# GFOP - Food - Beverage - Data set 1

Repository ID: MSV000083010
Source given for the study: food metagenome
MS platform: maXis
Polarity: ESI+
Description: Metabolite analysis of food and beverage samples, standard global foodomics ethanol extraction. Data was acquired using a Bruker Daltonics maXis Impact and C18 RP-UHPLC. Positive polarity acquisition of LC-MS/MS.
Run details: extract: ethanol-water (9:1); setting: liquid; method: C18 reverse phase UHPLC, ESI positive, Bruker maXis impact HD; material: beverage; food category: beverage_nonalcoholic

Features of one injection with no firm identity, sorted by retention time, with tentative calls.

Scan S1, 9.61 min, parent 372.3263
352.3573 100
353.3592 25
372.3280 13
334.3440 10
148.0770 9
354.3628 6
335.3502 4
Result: Composition C25H42NO+; not identified further. This scan alone may not settle the call. Some main peaks are unassigned, so the spectrum may be mixed.

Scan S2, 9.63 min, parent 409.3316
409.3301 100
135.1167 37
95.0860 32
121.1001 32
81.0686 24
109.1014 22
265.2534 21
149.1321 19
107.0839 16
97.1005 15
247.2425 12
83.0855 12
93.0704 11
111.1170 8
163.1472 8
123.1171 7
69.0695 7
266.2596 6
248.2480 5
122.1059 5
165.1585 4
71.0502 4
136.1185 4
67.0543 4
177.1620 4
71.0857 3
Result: Tentative composition C25H45O4+.
Peak assignments: 409.3301 = precursor; 247.2425 = C18H31+; 163.1472 = C12H19+; 149.1321 = C11H17+; 135.1167 = C10H15+; 123.1171 = C9H15+; 121.1001 = C9H13+; 111.1170 = C8H15+; 109.1014 = C8H13+; 97.1005 = C7H13+; 95.0860 = C7H11+; 93.0704 = C7H9+; 83.0855 = C6H11+; 71.0857 = C5H11+; 69.0695 = C5H9+; 67.0543 = C5H7+

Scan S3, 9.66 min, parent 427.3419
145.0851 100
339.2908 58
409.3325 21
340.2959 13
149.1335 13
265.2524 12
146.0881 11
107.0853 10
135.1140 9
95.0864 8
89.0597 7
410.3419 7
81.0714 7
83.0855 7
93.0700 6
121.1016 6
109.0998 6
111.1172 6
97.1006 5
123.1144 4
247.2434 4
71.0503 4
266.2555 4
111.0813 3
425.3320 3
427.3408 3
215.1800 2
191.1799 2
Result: Tentative composition C25H47O5+.

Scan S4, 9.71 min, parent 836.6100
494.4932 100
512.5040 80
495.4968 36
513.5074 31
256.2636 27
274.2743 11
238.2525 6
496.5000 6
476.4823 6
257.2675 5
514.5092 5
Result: Likely the lipid Hex2Cer 32:0;O2 (C44H85NO13, [M+H]+). (p = 0.73).
Peak assignments: 512.5040 = C32H66NO3+; 494.4932 = C32H64NO2+; 476.4823 = C32H62NO+; 274.2743 = C16H36NO2+; 256.2636 = C16H34NO+; 238.2525 = C16H32N+

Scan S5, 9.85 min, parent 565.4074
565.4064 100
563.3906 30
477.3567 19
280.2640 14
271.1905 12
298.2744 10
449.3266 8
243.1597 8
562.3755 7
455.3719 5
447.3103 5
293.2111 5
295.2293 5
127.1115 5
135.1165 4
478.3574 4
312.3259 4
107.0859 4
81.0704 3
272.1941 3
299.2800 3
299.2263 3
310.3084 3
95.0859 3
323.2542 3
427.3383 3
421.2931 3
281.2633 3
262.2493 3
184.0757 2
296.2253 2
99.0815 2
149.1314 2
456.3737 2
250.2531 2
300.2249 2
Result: Fragments with one fitting formula: 135.1165 C10H15+, 127.1115 C8H15O+, 107.0859 C8H11+, 95.0859 C7H11+.

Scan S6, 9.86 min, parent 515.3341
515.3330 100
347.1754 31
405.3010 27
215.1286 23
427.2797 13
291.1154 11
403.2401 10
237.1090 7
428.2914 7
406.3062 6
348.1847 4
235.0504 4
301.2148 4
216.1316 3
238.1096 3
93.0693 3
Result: Tentative composition C29H48NaO6+.

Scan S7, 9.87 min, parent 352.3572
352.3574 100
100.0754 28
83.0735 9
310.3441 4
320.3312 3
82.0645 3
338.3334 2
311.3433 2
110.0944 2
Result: Tentative composition C23H46NO+. (p = 0.51).
Peak assignments: 352.3574 = precursor; 320.3312 = C22H42N+; 100.0754 = C5H10NO+; 82.0645 = C5H8N+

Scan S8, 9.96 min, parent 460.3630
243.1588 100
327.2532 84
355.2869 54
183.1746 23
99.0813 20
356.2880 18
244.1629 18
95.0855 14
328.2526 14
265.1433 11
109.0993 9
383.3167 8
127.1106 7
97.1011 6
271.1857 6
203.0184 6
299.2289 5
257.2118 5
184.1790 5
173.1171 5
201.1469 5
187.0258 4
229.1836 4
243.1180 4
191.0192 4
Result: Tentative composition C25H50NO6+. Class: Glycerolipids. (p = 0.80).
Peak assignments: 355.2869 = C24H37NO+•; 327.2532 = C19H35O4+; 243.1588 = C13H23O4+; 183.1746 = C12H23O+; 173.1171 = C9H17O3+; 127.1106 = C8H15O+; 97.1011 = C7H13+; 95.0855 = C7H11+
